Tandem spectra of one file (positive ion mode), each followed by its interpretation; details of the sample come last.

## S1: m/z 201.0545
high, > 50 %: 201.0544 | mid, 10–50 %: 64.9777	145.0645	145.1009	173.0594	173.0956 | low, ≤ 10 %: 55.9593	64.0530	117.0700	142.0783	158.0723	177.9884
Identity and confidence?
Best ion formula, uncertain: C12H9O3+. This spectrum alone may not be enough to confirm it. Eluted at 14.7 min.

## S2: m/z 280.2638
high, > 50 %: 81.0700 [C6H9+ (loss of C12H25NO)]	83.0856 [C6H11+ (loss of C12H23NO)]	95.0855 [C7H11+ (loss of C11H23NO)]	245.2263 [C18H29+ (loss of H2O + NH3)]	263.2368 [C18H31O+ (loss of NH3)]	280.2633 [C18H34NO+ (precursor)] | mid, 10–50 %: 55.0547 [C4H7+]	57.0704 [C4H9+]	67.0545 [C5H7+]	69.0702 [C5H9+]	97.1013 [C7H13+ (loss of C11H21NO)]	107.0855 [C8H11+ (loss of C10H23NO)]	109.1013 [C8H13+ (loss of C10H21NO)]	114.0910 [C6H12NO+ (loss of C12H22)]	121.1010 [C9H13+ (loss of C9H21NO)]	123.1169 [C9H15+ (loss of C9H19NO)]	135.1167 [C10H15+ (loss of C8H19NO)]	137.1324 [C10H17+ (loss of C8H17NO)]	142.1224 [C8H16NO+ (loss of C10H18)]	147.1167 [C11H15+ (loss of C7H19NO)]	149.1325 [C11H17+ (loss of C7H17NO)]	165.1637 [C12H21+ (loss of C6H13NO)]
What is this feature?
Tentatively the lipid FA 18:2 amide (C18H33NO, [M+H]+). (p = 0.66). Eluted at 15.4 min.

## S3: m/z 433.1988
high, > 50 %: 251.0679 [C14H12NaO3+ (loss of C11H18O2)] | mid, 10–50 %: 205.1199 [C11H18NaO2+]	433.1993 [C25H30NaO5+ (precursor)]
What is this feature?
Best ion formula, uncertain: C25H30NaO5+. (p = 0.50). Eluted at 15.9 min.

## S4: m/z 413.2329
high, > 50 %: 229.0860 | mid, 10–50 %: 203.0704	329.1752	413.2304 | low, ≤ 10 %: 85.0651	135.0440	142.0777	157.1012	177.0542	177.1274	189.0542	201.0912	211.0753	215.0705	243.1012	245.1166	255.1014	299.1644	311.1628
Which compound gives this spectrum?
Tentative formulas, best first: C25H33O5+ 0.86. If C25H33O5+: fragment formulas: 329.1752 C20H25O4+, 311.1628 C20H23O3+, 229.0860 C14H13O3+, 203.0704 C12H11O3+, 201.0912 C13H13O2+, 189.0542 C11H9O3+, 177.1274 C12H17O+, 157.1012 C12H13+. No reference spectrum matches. Eluted at 16.1 min.

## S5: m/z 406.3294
high, > 50 %: 360.3234 [C22H43NNaO+ (loss of CH2O2)]	406.3300 [C23H45NNaO3+ (precursor)] | mid, 10–50 %: 360.3639 | low, ≤ 10 %: 106.0918	252.0137	294.7526
What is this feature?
Best ion formula, uncertain: C23H45NNaO3+. (p = 0.84). Eluted at 17.2 min.
Ranked candidates for C23H45NO3 [M+Na]+: 0.07 11-(dodecanoylamino)undecanoic acid, CCCCCCCCCCCC(=O)NCCCCCCCCCCC(=O)O; 0.05 Serinolamide A, CCCCCCCCCCCCCC=CCCC(=O)N(C)C(CO)COC; 0.88 other

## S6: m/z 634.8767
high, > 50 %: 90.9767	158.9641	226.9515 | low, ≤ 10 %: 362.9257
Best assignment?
Reads as inorganic or metal-containing ion. (p = 0.80). Eluted at 19.3 min.

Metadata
MS platform: Q Exactive
Preparation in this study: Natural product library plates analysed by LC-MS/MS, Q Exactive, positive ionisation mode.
Study design: A library of natural product samples arranged in multi-well plates was profiled by LC-MS/MS in positive mode on a Q Exactive for GNPS spectral library building. No treatment comparison is designed.
Method: Q Exactive, positive mode
Material: natural product library plate
Project: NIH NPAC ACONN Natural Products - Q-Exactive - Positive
Tags: Natural Products
